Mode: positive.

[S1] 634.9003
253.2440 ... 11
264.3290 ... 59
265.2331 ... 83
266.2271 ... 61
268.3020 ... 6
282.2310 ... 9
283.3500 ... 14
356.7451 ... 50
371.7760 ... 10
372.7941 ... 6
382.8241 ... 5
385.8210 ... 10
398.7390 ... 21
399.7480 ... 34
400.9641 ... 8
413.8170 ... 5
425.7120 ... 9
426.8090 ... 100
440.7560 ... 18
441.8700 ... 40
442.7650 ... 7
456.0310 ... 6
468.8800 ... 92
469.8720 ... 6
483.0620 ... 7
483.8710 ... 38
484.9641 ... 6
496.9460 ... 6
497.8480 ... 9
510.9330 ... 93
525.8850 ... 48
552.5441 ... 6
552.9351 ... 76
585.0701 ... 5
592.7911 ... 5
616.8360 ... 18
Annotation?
Reads as inorganic or metal-containing ion. (p = 0.65). It comes off at 35.5 min.

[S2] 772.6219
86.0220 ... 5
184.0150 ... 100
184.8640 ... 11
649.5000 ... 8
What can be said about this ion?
Tentatively the lipid PC 36:0 (C44H88NO8P, [M+H-H2O]+). (p = 0.61). It comes off at 35.5 min.
Peaks:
- 184.0150 = C7H7NO3P+

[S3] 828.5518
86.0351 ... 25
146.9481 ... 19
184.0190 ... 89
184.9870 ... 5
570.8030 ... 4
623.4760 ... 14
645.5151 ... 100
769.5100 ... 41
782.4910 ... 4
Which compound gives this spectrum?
Likely the lipid PC 38:6 (C46H80NO8P, [M+Na]+). This ion alone may not settle the call. (p = 0.84). It comes off at 35.5 min.
Peaks:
- 146.9481 = C3O5P+
- 769.5100 = C44H75NaO7P+

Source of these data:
Organism: Homo sapiens
MS platform: Orbitrap Eclipse
Method: MS/MS in quadrupole linear ion trap
Material: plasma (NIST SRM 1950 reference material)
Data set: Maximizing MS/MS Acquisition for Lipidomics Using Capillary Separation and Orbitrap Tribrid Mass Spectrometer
